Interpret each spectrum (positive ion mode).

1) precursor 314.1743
314.174|100 C19H24NO3+ precursor / 170.044|55 / 286.179|54 C18H24NO2+ (CO lost) / 163.148|36 C12H19+ (C7H5NO3 lost) / 296.164|24 C19H22NO2+ (H2O lost) / 126.055|20 C6H8NO2+ (C13H16O lost) / 270.148|17 C17H20NO2+ (C2H4O lost) / 138.055|16 C7H8NO2+ (C12H16O lost) / 147.116|14 C11H15+ (C8H9NO3 lost) / 107.085|11 C8H11+ / 81.070|9 C6H9+ / 133.101|8 C10H13+ (C9H11NO3 lost) / 152.070|8 C8H10NO2+ (C11H14O lost) / 135.116|8 C10H15+ (C9H9NO3 lost) / 227.143|8 C16H19O+ (C3H5NO2 lost) / 159.116|7 C12H15+ (C7H9NO3 lost) / 161.132|7 C12H17+ (C7H7NO3 lost) / 145.101|7 C11H13+ (C8H11NO3 lost) / 180.065|7 C9H10NO3+ (C10H14 lost) / 105.070|6 C8H9+ / 95.085|6 C7H11+ / 182.081|5 C9H12NO3+ (C10H12 lost) / 287.183|5 / 149.132|5 C11H17+ (C8H7NO3 lost) / 121.101|5 / 204.101|5 C12H14NO2+ (C7H10O lost) / 257.117|5 C16H17O3+ (C3H7N lost) / 171.116|5 C13H15+ (C6H9NO3 lost) / 213.127|5 C15H17O+ (C4H7NO2 lost) / 178.086|4 C10H12NO2+ (C9H12O lost) / 268.169|4 C18H22NO+ (CH2O2 lost) / 206.117|4 C12H16NO2+ (C7H8O lost) / 69.070|4 C5H9+ / 56.050|3 C3H6N+ / 192.101|3 C11H14NO2+ (C8H10O lost) / 93.070|3 C7H9+
-> The ion is C19H24NO3+. Observed at 8.4 min.

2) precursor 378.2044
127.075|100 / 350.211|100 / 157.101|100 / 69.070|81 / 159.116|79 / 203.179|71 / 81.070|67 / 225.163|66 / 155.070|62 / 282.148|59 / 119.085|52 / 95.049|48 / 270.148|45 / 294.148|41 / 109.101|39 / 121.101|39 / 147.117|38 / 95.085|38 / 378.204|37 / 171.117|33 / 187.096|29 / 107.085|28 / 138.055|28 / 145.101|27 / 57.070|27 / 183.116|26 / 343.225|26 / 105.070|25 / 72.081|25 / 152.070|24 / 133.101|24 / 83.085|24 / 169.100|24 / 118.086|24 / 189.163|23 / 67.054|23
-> Neutral losses: CO to 350.211. Small ions: 171.117 C13H15+, 169.100 C13H13+, 159.116 C12H15+, 157.101 C12H13+, 155.070 C8H11O3+, 152.070 C8H10NO2+, 147.117 C11H15+, 145.101 C11H13+, 138.055 C7H8NO2+, 133.101 C10H13+, 127.075 C7H11O2+, 119.085 C9H11+, 118.086 C5H12NO2+, 109.101 C8H13+, 107.085 C8H11+, 105.070 C8H9+, 95.085 C7H11+, 95.049 C6H7O+, 83.085 C6H11+, 81.070 C6H9+, 72.081 C4H10N+, 69.070 C5H9+, 67.054 C5H7+, 57.070 C4H9+. Candidate ion formulas, none certain: C24H28NO3+ (score 0.28, explains 96%); C16H32N3O5S+ (score 0.14, explains 95%). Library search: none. Observed at 7.4 min.

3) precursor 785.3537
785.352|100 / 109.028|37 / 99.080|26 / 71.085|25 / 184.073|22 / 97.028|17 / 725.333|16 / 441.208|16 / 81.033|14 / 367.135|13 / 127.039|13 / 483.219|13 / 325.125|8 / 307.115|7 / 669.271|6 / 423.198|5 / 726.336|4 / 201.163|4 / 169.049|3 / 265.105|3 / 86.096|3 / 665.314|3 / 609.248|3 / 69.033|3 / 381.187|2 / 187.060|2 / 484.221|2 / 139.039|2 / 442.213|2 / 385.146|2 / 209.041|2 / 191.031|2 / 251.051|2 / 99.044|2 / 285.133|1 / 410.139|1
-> Neutral losses: C2H4O2 to 725.333. Small ions: 139.039 C7H7O3+, 127.039 C6H7O3+, 109.028 C6H5O2+, 99.080 C6H11O+, 97.028 C5H5O2+, 86.096 C5H12N+, 81.033 C5H5O+, 71.085 C5H11+, 69.033 C4H5O+. No formula scored well. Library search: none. Observed at 7.5 min.

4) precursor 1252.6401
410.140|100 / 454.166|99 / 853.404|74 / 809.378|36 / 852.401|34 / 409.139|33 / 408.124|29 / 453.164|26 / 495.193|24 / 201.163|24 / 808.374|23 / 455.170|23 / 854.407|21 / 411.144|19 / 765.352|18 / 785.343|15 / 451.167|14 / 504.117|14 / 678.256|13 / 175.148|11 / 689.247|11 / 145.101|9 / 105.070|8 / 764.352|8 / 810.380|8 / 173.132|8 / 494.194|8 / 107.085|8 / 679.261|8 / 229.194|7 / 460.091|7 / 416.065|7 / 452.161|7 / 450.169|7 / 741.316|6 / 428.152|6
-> Small ions: 173.132 C13H17+, 145.101 C11H13+, 107.085 C8H11+, 105.070 C8H9+. No formula scored well. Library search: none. Observed at 7.3 min.

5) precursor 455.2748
455.275|100 C26H40NaO5+ precursor / 210.036|4 / 69.070|3 C5H9+ / 438.222|3 / 95.085|3 C7H11+ / 167.079|2 / 81.070|2 C6H9+ / 142.047|2 / 420.213|2 / 107.085|2 C8H11+ / 151.038|2 C8H7O3+ / 121.101|1 / 109.101|1 C8H13+ / 412.206|1 / 57.070|1 C4H9+ / 123.116|1 C9H15+ / 287.197|1 C17H28NaO2+ (C9H12O3 lost) / 83.085|1 C6H11+ / 135.116|1 C10H15+ / 93.069|1 C7H9+ / 437.266|1 C26H38NaO4+ (H2O lost) / 71.085|1 C5H11+ / 85.064|1 C5H9O+ / 147.116|1 C11H15+ / 119.085|1 C9H11+ / 133.101|1 C10H13+ / 161.132|1 C12H17+ / 105.070|1 C8H9+ / 97.064|1 C6H9O+ / 173.132|1 C13H17+ / 67.054|1 C5H7+ / 177.163|1 C13H21+
-> C26H40NaO5+; most likely C26H40O5 as [M+Na]+. No structure assigned. A better scan would help confirm this. Observed at 7.2 min.

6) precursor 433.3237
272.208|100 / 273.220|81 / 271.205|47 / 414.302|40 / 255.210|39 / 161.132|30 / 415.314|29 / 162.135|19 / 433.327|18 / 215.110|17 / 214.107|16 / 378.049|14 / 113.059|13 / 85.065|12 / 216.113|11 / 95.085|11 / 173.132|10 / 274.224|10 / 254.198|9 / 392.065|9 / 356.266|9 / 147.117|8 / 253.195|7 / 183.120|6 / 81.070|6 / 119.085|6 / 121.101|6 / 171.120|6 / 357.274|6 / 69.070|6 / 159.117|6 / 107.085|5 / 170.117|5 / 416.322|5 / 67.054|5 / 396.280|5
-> Neutral losses: H2O to 415.314. Small ions: 173.132 C13H17+, 170.117 C9H16NO2+, 161.132 C12H17+, 159.117 C12H15+, 147.117 C11H15+, 119.085 C9H11+, 113.059 C6H9O2+, 107.085 C8H11+, 95.085 C7H11+, 85.065 C5H9O+, 81.070 C6H9+, 69.070 C5H9+, 67.054 C5H7+. No formula scored well. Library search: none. Observed at 7.2 min.

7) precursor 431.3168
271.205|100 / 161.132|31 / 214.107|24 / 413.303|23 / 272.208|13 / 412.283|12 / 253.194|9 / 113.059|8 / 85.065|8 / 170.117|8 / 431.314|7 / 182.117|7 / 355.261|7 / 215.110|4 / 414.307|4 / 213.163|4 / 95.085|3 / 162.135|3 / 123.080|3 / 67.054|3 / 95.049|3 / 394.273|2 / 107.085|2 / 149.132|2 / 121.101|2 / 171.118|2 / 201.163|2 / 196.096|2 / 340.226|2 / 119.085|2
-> Small ions: 170.117 C9H16NO2+, 161.132 C12H17+, 113.059 C6H9O2+, 85.065 C5H9O+. Candidate ion formulas, none certain: C24H47O4S+ (score 0.08, explains 35%). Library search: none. Observed at 7.2 min.

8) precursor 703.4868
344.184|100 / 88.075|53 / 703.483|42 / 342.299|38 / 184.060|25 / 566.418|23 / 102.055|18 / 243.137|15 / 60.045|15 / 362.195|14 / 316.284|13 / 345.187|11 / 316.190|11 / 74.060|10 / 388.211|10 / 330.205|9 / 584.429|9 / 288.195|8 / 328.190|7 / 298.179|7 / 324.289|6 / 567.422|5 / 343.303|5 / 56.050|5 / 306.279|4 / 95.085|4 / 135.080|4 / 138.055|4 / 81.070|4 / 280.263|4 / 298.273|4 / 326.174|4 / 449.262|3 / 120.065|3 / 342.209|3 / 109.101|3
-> Candidate ion formulas, none certain: C40H67N2O8+ (score 0.58, explains 96%). Under C40H67N2O8+: fragment formulas: 584.429 C36H58NO5+, 566.418 C36H56NO4+, 388.211 C22H30NO5+, 362.195 C20H28NO5+, 344.184 C20H26NO4+, 342.299 C20H40NO3+, 330.205 C20H28NO3+, 328.190 C20H26NO3+, 324.289 C20H38NO2+, 316.284 C18H38NO3+, 316.190 C19H26NO3+, 306.279 C20H36NO+, 298.179 C19H24NO2+, 288.195 C18H26NO2+, 243.137 C16H19O2+, 184.060 C8H10NO4+, 138.055 C7H8NO2+, 135.080 C9H11O+, 102.055 C4H8NO2+, 95.085 C7H11+, 88.075 C4H10NO+, 81.070 C6H9+, 74.060 C3H8NO+, 60.045 C2H6NO+, 56.050 C3H6N+. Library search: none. Observed at 7.5 min.

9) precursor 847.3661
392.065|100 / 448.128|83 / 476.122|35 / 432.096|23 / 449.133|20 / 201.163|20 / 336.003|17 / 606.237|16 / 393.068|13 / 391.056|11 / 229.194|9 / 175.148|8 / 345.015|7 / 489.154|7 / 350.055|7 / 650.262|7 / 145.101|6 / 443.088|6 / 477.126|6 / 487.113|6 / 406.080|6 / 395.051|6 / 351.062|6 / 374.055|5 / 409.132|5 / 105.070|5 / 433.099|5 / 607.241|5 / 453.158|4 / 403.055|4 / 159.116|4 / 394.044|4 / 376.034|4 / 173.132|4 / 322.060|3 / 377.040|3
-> Small ions: 145.101 C11H13+, 105.070 C8H9+. No formula scored well. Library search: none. Observed at 7.1 min.

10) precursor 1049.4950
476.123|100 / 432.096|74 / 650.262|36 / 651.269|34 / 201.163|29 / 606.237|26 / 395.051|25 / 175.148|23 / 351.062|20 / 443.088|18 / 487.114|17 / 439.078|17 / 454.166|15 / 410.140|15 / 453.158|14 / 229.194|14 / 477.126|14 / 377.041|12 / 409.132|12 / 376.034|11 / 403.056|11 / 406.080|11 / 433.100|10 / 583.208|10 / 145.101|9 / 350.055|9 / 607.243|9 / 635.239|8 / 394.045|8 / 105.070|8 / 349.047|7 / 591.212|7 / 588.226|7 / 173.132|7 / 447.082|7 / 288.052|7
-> Small ions: 173.132 C13H17+, 145.101 C11H13+, 105.070 C8H9+. No formula scored well. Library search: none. Observed at 7.3 min.

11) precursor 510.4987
510.498|100 C31H64N3O2+ precursor / 156.138|58 C9H18NO+ / 184.169|56 C11H22NO+ / 310.310|5 C20H40NO+ / 338.341|5 C22H44NO+ (C9H20N2O lost) / 170.153|4 C10H20NO+ / 185.173|3 / 493.471|3 C31H61N2O2+ (NH3 lost) / 492.486|3 C31H62N3O+ (H2O lost) / 72.081|3 C4H10N+ / 377.319|3 / 157.141|3 / 69.070|3 C5H9+ / 57.070|2 C4H9+ / 127.111|2 / 95.085|2 / 81.070|2 / 112.112|2 / 71.085|2 / 109.101|2 / 83.085|1 / 99.080|1 / 183.185|1 / 123.117|1
-> C31H64N3O2+; most likely C31H63N3O2 as [M+H]+. No structure assigned. Observed at 7.9 min.

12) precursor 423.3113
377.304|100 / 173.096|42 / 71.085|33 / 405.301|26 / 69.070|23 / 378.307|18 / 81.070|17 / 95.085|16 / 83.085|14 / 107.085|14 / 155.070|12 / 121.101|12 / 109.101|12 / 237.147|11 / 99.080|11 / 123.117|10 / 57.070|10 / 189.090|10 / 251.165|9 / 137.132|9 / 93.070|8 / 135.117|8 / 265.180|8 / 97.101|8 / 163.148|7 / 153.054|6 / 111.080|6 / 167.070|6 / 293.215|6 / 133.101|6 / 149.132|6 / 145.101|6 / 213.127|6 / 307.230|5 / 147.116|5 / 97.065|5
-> Neutral losses: H2O to 405.301. Small ions: 167.070 C9H11O3+, 163.148 C12H19+, 155.070 C8H11O3+, 153.054 C8H9O3+, 149.132 C11H17+, 147.116 C11H15+, 145.101 C11H13+, 137.132 C10H17+, 135.117 C10H15+, 133.101 C10H13+, 123.117 C9H15+, 111.080 C7H11O+, 109.101 C8H13+, 107.085 C8H11+, 99.080 C6H11O+, 97.101 C7H13+, 97.065 C6H9O+, 95.085 C7H11+, 93.070 C7H9+, 83.085 C6H11+, 81.070 C6H9+, 71.085 C5H11+, 69.070 C5H9+, 57.070 C4H9+. No formula scored well. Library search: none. Observed at 7.1 min.

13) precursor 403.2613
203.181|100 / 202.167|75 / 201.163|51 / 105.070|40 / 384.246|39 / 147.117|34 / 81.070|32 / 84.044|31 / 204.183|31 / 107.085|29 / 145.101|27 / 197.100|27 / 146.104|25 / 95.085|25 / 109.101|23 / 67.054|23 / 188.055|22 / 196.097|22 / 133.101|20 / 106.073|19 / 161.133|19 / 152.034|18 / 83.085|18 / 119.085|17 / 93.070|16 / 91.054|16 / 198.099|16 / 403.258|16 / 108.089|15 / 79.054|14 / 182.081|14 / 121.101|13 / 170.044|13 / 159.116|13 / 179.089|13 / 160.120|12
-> Small ions: 170.044 C7H8NO4+, 159.116 C12H15+, 147.117 C11H15+, 145.101 C11H13+, 133.101 C10H13+, 119.085 C9H11+, 109.101 C8H13+, 107.085 C8H11+, 105.070 C8H9+, 95.085 C7H11+, 93.070 C7H9+, 91.054 C7H7+, 84.044 C4H6NO+, 83.085 C6H11+, 81.070 C6H9+, 79.054 C6H7+, 67.054 C5H7+. Possible markers: 91.054 (benzyl or tropylium), 84.044 (glutamate or glutamine fragment). No formula scored well. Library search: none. Observed at 7.8 min.

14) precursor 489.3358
392.065|100 / 149.074|87 C5H13N2OS+ / 359.271|85 C19H39N2O2S+ (C6H10O3 lost) / 282.242|80 C17H32NO2+ / 448.128|60 / 471.323|47 C25H47N2O4S+ (H2O lost) / 449.303|43 C22H45N2O5S+ (C3H4 lost) / 211.205|24 C14H27O+ / 132.047|21 C5H10NOS+ / 336.003|18 / 261.126|17 / 102.037|17 C4H8NS+ / 211.093|17 / 393.068|15 / 72.044|15 C3H6NO+ / 131.063|15 C5H11N2S+ / 448.206|13 / 360.275|12 / 449.130|12 / 95.085|11 C7H11+ / 240.231|10 C15H30NO+ / 78.037|10 C2H8NS+ / 345.015|9 / 472.326|9 / 114.037|9 C5H8NS+ / 159.058|9 C6H11N2OS+ / 283.245|9 / 57.070|9 C4H9+ / 71.085|8 C5H11+ / 109.101|7 C8H13+ / 81.070|7 C6H9+ / 142.086|6 C7H12NO2+ / 69.070|6 C5H9+ / 374.055|6 / 184.096|5 C9H14NO3+ / 85.101|4 C6H13+
-> C25H49N2O5S+; most likely C25H48N2O5S as [M+H]+. No structure assigned. Observed at 7.4 min.
Possible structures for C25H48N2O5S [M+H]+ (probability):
  CCCCCCCCCCCCCC(=O)SCCNC(=O)CCNC(=O)C(O)C(C)(C)CO (in silico): 12%
  none of these: 88%

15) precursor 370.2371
140.034|100 C6H6NO3+ / 370.237|77 C23H32NO3+ precursor / 120.057|19 C8H8O+• / 201.163|16 C15H21+ (C8H11NO3 lost) / 81.070|15 C6H9+ / 102.091|13 C5H12NO+ / 105.070|13 C8H9+ / 123.117|12 C9H15+ / 161.132|11 C12H17+ / 95.085|11 C7H11+ / 312.297|10 / 166.086|10 C9H12NO2+ / 229.194|10 C17H25+ (C6H7NO3 lost) / 173.132|9 C13H17+ (C10H15NO3 lost) / 340.320|9 / 159.116|8 C12H15+ / 107.085|8 C8H11+ / 145.101|8 C11H13+ / 210.112|8 C11H16NO3+ (C12H16 lost) / 84.044|8 C4H6NO+ / 68.013|7 C3H2NO+ / 119.085|7 C9H11+ / 182.081|6 C9H12NO3+ (C14H20 lost) / 121.101|6 / 93.070|6 C7H9+ / 283.263|6 / 69.070|6 C5H9+ / 133.101|5 C10H13+ / 343.188|5 / 164.070|5 C9H10NO2+ / 109.101|5 C8H13+ / 227.179|4 C17H23+ (C6H9NO3 lost) / 327.194|4 C21H27O3+ (C2H5N lost) / 147.116|4 C11H15+ / 325.177|4 / 187.148|4 C14H19+ (C9H13NO3 lost)
-> C23H32NO3+; most likely C23H31NO3 as [M+H]+. No structure assigned. Observed at 8.1 min.

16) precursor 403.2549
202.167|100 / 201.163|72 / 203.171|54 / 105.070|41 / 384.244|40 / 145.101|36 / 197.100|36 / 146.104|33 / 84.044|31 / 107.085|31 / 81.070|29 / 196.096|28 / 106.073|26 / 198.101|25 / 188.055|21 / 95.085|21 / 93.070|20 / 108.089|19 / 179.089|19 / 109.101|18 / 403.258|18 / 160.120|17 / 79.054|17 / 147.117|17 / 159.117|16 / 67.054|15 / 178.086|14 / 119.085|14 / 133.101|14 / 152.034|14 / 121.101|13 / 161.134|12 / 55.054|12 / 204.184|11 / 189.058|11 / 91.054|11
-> Small ions: 159.117 C12H15+, 147.117 C11H15+, 145.101 C11H13+, 133.101 C10H13+, 119.085 C9H11+, 109.101 C8H13+, 107.085 C8H11+, 105.070 C8H9+, 95.085 C7H11+, 93.070 C7H9+, 91.054 C7H7+, 84.044 C4H6NO+, 81.070 C6H9+, 79.054 C6H7+, 67.054 C5H7+, 55.054 C4H7+. Possible markers: 84.044 (glutamate or glutamine fragment). No formula scored well. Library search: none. Observed at 8.4 min.

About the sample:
Organism or sample type: Alternaria
Acquired on: Q Exactive
Material: fungal culture extract
Method: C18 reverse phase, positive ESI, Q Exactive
Extract: ethyl acetate
Time: 3 weeks
Data set: Chemical and Genetic Fungal Diversity
